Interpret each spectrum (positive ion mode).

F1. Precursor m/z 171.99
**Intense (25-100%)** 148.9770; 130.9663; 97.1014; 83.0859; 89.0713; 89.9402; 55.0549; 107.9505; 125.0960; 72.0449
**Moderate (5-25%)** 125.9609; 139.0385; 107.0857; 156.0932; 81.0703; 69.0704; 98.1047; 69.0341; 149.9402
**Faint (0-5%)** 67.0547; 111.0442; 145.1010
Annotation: Likely inorganic or metal-containing ion. This scan alone may not settle the call. tR 3.8 min.

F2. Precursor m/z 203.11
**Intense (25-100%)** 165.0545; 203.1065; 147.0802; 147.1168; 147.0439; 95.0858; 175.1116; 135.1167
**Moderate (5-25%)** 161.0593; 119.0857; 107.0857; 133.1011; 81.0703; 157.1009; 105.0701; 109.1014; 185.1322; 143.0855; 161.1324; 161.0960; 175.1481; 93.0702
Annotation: Low-mass fragments fit 109.1014 C8H13+, 95.0858 C7H11+, 81.0703 C6H9+. No confident formula. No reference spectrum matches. tR 3.8 min.

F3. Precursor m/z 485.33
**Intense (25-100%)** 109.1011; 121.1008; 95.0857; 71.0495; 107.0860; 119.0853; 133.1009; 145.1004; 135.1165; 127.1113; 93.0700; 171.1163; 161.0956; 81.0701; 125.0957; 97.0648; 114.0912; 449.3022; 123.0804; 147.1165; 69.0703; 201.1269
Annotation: Low-mass fragments fit 171.1163 C13H15+, 119.0853 C9H11+, 109.1011 C8H13+, 107.0860 C8H11+, 95.0857 C7H11+, 93.0700 C7H9+, 81.0701 C6H9+, 71.0495 C4H7O+, 69.0703 C5H9+. No confident formula. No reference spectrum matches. tR 3.8 min.

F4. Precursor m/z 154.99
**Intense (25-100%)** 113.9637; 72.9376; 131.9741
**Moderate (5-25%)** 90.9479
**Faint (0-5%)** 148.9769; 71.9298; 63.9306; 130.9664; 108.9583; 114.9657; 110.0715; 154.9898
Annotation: Likely inorganic or metal-containing ion. tR 3.8 min.

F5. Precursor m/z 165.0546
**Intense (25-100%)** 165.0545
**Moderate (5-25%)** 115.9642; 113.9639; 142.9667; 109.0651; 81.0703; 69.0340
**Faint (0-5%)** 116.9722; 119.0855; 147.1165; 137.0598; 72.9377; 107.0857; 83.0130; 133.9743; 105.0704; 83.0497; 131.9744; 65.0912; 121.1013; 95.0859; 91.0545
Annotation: Low-mass fragments fit 109.0651 C7H9O+, 105.0704 C8H9+, 91.0545 C7H7+, 83.0497 C5H7O+, 83.0130 C4H3O2+, 81.0703 C6H9+, 69.0340 C4H5O+. No confident formula. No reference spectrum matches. tR 3.8 min.

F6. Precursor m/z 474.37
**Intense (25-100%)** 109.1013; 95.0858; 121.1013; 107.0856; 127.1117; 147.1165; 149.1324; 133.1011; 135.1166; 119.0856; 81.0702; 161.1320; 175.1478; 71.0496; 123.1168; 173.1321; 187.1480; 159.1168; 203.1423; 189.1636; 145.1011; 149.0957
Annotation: Low-mass fragments fit 119.0856 C9H11+, 109.1013 C8H13+, 107.0856 C8H11+, 95.0858 C7H11+, 81.0702 C6H9+, 71.0496 C4H7O+. No confident formula. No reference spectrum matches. tR 3.8 min.

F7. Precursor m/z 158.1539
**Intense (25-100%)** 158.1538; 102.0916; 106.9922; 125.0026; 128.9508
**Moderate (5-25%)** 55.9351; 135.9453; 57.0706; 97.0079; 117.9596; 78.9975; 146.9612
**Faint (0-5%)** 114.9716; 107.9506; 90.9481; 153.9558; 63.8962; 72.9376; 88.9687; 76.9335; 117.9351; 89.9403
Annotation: Low-mass fragments fit 102.0916 C5H12NO+, 57.0706 C4H9+. No confident formula. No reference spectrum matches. tR 3.9 min.

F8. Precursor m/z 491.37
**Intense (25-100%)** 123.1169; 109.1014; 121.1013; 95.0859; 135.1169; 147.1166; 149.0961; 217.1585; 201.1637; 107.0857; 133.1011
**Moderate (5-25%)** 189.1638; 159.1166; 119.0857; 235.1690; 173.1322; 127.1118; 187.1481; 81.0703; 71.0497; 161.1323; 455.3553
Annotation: Low-mass fragments fit 119.0857 C9H11+, 109.1014 C8H13+, 107.0857 C8H11+, 95.0859 C7H11+, 81.0703 C6H9+, 71.0497 C4H7O+. No confident formula. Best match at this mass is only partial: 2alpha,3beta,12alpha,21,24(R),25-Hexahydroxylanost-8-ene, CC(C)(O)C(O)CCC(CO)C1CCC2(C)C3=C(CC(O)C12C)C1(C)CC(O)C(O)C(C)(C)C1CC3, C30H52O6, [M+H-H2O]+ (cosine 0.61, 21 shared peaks). tR 3.9 min.

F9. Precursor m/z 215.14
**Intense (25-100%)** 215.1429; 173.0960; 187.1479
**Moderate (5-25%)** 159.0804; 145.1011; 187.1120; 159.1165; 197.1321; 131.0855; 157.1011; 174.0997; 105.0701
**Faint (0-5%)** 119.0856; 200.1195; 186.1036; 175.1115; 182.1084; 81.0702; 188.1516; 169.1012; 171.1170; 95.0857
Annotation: Low-mass fragments fit 157.1011 C12H13+, 119.0856 C9H11+, 105.0701 C8H9+, 81.0702 C6H9+. No confident formula. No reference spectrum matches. tR 3.9 min.

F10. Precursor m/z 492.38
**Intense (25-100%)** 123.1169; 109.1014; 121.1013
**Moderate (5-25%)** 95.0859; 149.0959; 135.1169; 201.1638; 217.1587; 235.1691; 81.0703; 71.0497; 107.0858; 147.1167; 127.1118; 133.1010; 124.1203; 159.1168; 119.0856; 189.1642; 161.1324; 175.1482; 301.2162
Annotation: Low-mass fragments fit 119.0856 C9H11+, 109.1014 C8H13+, 107.0858 C8H11+, 95.0859 C7H11+, 81.0703 C6H9+, 71.0497 C4H7O+. No confident formula. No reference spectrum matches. tR 3.9 min.

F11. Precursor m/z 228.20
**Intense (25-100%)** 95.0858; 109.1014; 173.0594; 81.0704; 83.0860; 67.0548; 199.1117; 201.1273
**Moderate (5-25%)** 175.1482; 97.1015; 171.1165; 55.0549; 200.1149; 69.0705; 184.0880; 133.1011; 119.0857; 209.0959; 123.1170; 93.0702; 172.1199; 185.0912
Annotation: No confident formula. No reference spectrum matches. tR 3.9 min.

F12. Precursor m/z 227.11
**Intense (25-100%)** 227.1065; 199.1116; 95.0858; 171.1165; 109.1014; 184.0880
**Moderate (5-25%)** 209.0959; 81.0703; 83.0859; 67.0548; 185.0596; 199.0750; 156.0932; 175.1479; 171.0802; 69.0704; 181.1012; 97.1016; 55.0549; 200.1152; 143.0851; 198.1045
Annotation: Low-mass fragments fit 109.1014 C8H13+, 97.1016 C7H13+, 95.0858 C7H11+, 83.0859 C6H11+, 81.0703 C6H9+, 69.0704 C5H9+, 67.0548 C5H7+, 55.0549 C4H7+. No confident formula. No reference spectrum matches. tR 3.9 min.

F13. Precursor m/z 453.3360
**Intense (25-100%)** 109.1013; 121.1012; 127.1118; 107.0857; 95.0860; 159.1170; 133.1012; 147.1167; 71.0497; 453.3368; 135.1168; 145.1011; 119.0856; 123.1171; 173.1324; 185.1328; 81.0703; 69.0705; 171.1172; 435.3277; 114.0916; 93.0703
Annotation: Low-mass fragments fit 171.1172 C13H15+, 119.0856 C9H11+, 114.0916 C6H12NO+, 109.1013 C8H13+, 107.0857 C8H11+, 95.0860 C7H11+, 93.0703 C7H9+, 81.0703 C6H9+, 71.0497 C4H7O+, 69.0705 C5H9+. No confident formula. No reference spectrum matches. tR 4.0 min.

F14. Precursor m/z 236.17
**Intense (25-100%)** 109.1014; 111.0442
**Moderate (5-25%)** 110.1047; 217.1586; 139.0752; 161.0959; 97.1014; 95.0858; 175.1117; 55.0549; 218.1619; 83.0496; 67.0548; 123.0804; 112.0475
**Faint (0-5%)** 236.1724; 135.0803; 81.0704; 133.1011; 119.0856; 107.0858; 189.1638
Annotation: No confident formula. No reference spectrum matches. tR 4.1 min.

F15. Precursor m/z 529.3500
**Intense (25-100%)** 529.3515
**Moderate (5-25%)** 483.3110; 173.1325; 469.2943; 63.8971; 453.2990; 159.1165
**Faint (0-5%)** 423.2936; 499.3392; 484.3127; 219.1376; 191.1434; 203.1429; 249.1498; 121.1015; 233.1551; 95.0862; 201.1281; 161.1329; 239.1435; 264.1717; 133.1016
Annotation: Low-mass fragments fit 95.0862 C7H11+. No confident formula. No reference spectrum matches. tR 4.1 min.

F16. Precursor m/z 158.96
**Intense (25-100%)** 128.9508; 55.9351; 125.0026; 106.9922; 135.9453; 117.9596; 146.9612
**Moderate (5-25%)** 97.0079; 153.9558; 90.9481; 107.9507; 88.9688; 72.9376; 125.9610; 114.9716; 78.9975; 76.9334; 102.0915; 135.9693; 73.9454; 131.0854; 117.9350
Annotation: Likely inorganic or metal-containing ion. tR 4.1 min.

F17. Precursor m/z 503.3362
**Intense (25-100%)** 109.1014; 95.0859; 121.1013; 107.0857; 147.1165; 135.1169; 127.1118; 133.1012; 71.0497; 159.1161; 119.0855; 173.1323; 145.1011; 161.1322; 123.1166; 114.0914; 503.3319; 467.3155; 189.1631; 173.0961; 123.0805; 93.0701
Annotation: Low-mass fragments fit 119.0855 C9H11+, 114.0914 C6H12NO+, 109.1014 C8H13+, 107.0857 C8H11+, 95.0859 C7H11+, 93.0701 C7H9+, 71.0497 C4H7O+. No confident formula. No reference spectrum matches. tR 4.1 min.

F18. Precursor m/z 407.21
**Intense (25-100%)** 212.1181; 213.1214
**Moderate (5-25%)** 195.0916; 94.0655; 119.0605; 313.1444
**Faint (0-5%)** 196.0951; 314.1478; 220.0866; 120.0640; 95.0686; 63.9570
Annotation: Low-mass fragments fit 119.0605 C7H7N2+, 94.0655 C6H8N+. No confident formula. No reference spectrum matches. tR 4.1 min.

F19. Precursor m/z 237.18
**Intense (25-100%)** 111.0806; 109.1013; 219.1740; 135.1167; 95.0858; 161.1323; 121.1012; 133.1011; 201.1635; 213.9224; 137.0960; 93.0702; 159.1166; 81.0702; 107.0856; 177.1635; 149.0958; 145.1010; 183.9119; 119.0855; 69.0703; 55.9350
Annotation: No confident formula. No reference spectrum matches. tR 4.2 min.

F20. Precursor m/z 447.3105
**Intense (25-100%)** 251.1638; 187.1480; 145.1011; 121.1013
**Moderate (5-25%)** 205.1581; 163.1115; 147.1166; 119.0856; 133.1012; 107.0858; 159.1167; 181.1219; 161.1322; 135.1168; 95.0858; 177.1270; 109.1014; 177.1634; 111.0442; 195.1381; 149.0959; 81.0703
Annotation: Low-mass fragments fit 119.0856 C9H11+, 111.0442 C6H7O2+, 109.1014 C8H13+, 107.0858 C8H11+, 95.0858 C7H11+, 81.0703 C6H9+. No confident formula. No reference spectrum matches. tR 4.2 min.

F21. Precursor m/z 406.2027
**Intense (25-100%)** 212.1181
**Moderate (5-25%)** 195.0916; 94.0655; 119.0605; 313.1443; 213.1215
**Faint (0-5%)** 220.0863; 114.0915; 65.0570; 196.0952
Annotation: Low-mass fragments fit 119.0605 C7H7N2+, 94.0655 C6H8N+. No confident formula. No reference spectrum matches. tR 4.2 min.

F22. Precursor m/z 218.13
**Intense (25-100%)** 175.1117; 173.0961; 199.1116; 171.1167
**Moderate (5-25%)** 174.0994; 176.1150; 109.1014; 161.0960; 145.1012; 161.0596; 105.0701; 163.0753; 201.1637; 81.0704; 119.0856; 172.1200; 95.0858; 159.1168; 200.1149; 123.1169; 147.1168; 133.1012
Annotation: Low-mass fragments fit 171.1167 C13H15+, 119.0856 C9H11+, 109.1014 C8H13+, 105.0701 C8H9+, 95.0858 C7H11+, 81.0704 C6H9+. No confident formula. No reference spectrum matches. tR 4.2 min.

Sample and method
Sample origin: Euphorbiaceae
MS platform: Q-Exactive Plus
Preparation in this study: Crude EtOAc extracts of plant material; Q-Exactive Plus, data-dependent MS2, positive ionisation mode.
This injection: method: Q-Exactive Plus, ddMS2, positive mode; material: plant crude extract; extract: ethyl acetate; setting: New Caledonia
Data set: New Caledonian Euphorbiaceae part1
